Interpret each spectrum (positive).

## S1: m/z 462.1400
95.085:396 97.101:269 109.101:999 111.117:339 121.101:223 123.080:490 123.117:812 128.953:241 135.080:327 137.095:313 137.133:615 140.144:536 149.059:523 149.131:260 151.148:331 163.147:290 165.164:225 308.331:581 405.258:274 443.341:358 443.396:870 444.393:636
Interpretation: Low-mass fragments fit 165.164 C12H21+, 151.148 C11H19+, 140.144 C9H18N+, 137.133 C10H17+, 123.117 C9H15+, 121.101 C9H13+, 111.117 C8H15+, 109.101 C8H13+, 97.101 C7H13+, 95.085 C7H11+. Formula: undetermined. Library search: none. Observed at 1754 s.

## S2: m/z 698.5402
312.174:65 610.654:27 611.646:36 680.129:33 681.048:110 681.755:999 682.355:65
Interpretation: Likely inorganic or metal-containing ion. Confidence 0.65. Observed at 1797 s.

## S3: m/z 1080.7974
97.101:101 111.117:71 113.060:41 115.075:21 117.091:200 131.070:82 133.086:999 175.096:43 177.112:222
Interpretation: Likely formula C54H110O19 ([M+NH4]+, ion C54H114NO19+). Likely class: Organooxygen compounds. Confidence 0.89. Observed at 1800 s.
Ranked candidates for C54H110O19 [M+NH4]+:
  CCCCCCCCCCCCCCCCCCOCCOCCOCCOCCOCCOCCOCCOCCOCCOCCOCCOCCOCCOCCOCCOCCOCCOCCO 50%
  other 50%
Peaks:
  97.101 = C7H13+
  111.117 = C8H15+
  113.060 = C6H9O2+
  117.091 = C6H13O2+
  131.070 = C6H11O3+
  133.086 = C6H13O3+
  175.096 = C8H15O4+
  177.112 = C8H17O4+

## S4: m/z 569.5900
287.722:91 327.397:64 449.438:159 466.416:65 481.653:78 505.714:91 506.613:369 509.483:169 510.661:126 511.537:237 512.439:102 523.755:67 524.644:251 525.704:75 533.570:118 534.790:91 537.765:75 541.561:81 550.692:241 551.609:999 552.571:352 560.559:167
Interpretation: Likely inorganic or metal-containing ion. Confidence 0.65. Observed at 1845 s.

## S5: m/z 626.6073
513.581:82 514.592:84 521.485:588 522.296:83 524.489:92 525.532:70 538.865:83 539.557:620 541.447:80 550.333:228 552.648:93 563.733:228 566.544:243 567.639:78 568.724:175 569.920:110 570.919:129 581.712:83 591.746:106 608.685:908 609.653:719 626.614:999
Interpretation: Likely inorganic or metal-containing ion. Confidence 0.65. Observed at 1860 s.

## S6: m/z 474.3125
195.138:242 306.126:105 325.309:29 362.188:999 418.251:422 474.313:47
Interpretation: Mass differences fit C4H8 to 418.251. Formula candidates: C28H45NO3P+ (score 0.26, explains 100%). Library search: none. Observed at 1890 s.

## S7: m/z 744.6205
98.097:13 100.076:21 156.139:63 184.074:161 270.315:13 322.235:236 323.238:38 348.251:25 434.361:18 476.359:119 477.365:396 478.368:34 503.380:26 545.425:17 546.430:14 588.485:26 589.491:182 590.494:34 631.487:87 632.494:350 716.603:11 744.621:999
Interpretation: Low-mass fragments fit 156.139 C9H18NO+, 100.076 C5H10NO+. Formula: undetermined. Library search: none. Observed at 1896 s.

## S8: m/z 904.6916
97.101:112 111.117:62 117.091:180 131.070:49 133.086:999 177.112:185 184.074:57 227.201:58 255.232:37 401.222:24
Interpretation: [M+NH4]+ of C46H94O15; a weak lead is CCCCCCCCCCCCCCCCCCOCCOCCOCCOCCOCCOCCOCCOCCOCCOCCOCCOCCOCCOCCO or something close to it. Confidence 0.58. Observed at 1901 s.
Ranked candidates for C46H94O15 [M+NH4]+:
  CCCCCCCCCCCCCCCCCCOCCOCCOCCOCCOCCOCCOCCOCCOCCOCCOCCOCCOCCOCCO 58%
  other 42%
Peaks:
  97.101 = C7H13+
  111.117 = C8H15+
  117.091 = C6H13O2+
  131.070 = C6H11O3+
  133.086 = C6H13O3+
  177.112 = C8H17O4+
  227.201 = C14H27O2+

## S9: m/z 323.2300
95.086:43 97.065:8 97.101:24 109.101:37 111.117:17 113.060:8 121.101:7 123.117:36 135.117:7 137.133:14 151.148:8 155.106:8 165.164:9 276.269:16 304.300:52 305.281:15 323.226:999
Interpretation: Low-mass fragments fit 165.164 C12H21+, 151.148 C11H19+, 137.133 C10H17+, 123.117 C9H15+, 121.101 C9H13+, 113.060 C6H9O2+, 111.117 C8H15+, 109.101 C8H13+, 97.101 C7H13+, 97.065 C6H9O+, 95.086 C7H11+. Formula: undetermined. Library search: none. Observed at 1958 s.

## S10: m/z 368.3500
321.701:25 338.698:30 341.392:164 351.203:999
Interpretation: Composition C23H46NO2+; not identified further. A better scan would help confirm this. Some main peaks are unassigned, so the spectrum may be mixed. Observed at 1981 s.

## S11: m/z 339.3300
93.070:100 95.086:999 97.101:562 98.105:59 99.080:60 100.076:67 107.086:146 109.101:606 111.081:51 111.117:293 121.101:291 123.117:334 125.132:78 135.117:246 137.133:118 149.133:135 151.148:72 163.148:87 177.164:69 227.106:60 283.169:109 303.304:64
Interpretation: Low-mass fragments fit 137.133 C10H17+, 135.117 C10H15+, 125.132 C9H17+, 123.117 C9H15+, 121.101 C9H13+, 111.117 C8H15+, 111.081 C7H11O+, 109.101 C8H13+, 107.086 C8H11+, 100.076 C5H10NO+, 97.101 C7H13+, 95.086 C7H11+, 93.070 C7H9+. Formula: undetermined. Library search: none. Observed at 2000 s.

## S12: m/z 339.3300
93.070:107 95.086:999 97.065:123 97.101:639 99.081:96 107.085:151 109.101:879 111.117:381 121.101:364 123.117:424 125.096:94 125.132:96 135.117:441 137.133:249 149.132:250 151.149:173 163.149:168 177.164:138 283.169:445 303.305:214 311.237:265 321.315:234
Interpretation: Low-mass fragments fit 137.133 C10H17+, 135.117 C10H15+, 125.132 C9H17+, 123.117 C9H15+, 121.101 C9H13+, 111.117 C8H15+, 109.101 C8H13+, 107.085 C8H11+, 99.081 C6H11O+, 97.101 C7H13+, 97.065 C6H9O+, 95.086 C7H11+, 93.070 C7H9+. Formula: undetermined. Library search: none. Observed at 2064 s.

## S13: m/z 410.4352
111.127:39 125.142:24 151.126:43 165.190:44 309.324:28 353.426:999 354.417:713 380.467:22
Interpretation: Composition C27H56NO+; not identified further. A better scan would help confirm this. Some main peaks are unassigned, so the spectrum may be mixed. Observed at 2071 s.

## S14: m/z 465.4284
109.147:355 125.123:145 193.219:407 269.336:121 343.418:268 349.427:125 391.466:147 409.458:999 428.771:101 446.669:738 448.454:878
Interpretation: Composition C30H57O3+; not identified further. A better scan would help confirm this. Some main peaks are unassigned, so the spectrum may be mixed. Observed at 2075 s.

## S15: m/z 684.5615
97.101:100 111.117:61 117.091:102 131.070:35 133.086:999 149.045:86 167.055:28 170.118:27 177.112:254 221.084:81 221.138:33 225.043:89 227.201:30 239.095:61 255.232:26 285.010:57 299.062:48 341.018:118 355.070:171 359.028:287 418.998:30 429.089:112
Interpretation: Likely siloxane background ion. Confidence 0.95. Observed at 2075 s.

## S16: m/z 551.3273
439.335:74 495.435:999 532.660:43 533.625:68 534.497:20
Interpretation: Composition C34H48O4P+; not identified further. A better scan would help confirm this. Some main peaks are unassigned, so the spectrum may be mixed. Observed at 2197 s.

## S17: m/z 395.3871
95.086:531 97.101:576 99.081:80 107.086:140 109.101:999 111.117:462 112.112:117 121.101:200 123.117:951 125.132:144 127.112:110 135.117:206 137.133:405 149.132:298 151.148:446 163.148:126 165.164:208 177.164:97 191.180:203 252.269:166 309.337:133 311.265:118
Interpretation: Likely formula C26H50O2 ([M+H]+, ion C26H51O2+). Confidence 0.75. Observed at 2262 s.
Peaks:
  95.086 = C7H11+
  97.101 = C7H13+
  99.081 = C6H11O+
  107.086 = C8H11+
  109.101 = C8H13+
  111.117 = C8H15+
  121.101 = C9H13+
  123.117 = C9H15+
  125.132 = C9H17+
  127.112 = C8H15O+
  135.117 = C10H15+
  137.133 = C10H17+
  149.132 = C11H17+
  151.148 = C11H19+
  163.148 = C12H19+
  165.164 = C12H21+
  177.164 = C13H21+
  191.180 = C14H23+

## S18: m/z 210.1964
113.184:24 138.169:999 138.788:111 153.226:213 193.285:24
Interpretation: Composition C12H24N3+; not identified further. A better scan would help confirm this. Some main peaks are unassigned, so the spectrum may be mixed. Observed at 2273 s.

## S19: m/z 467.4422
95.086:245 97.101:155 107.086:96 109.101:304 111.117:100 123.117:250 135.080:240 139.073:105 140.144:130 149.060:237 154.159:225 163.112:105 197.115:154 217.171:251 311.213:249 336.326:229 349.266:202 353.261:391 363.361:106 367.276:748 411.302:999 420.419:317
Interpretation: Low-mass fragments fit 163.112 C11H15O+, 154.159 C10H20N+, 140.144 C9H18N+, 123.117 C9H15+, 111.117 C8H15+, 109.101 C8H13+, 107.086 C8H11+, 97.101 C7H13+, 95.086 C7H11+. Formula: undetermined. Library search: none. Observed at 2290 s.

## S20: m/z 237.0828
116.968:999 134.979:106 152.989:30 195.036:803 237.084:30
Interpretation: Likely calcium adduct ion: CaC8H21O3S+. Confidence 0.93. Observed at 2296 s.

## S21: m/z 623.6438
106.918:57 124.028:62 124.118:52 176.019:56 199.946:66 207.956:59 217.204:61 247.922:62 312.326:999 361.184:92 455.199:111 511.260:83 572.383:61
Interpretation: Ion formula probably C40H83N2O2+. Confidence 0.72. Observed at 2341 s.
Peaks:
  312.326 = C20H42NO+

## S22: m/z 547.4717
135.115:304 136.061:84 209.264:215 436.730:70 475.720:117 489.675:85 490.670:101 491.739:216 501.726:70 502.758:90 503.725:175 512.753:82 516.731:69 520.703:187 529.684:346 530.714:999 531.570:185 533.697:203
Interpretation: Ion formula probably C35H63O4+. Observed at 2351 s.

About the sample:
Species: Homo sapiens
Mass spectrometer: LTQ Orbitrap Velos
Material: primary human airway epithelial cells
Time: 12 h
Treatment: icMERS-CoV infection
Method: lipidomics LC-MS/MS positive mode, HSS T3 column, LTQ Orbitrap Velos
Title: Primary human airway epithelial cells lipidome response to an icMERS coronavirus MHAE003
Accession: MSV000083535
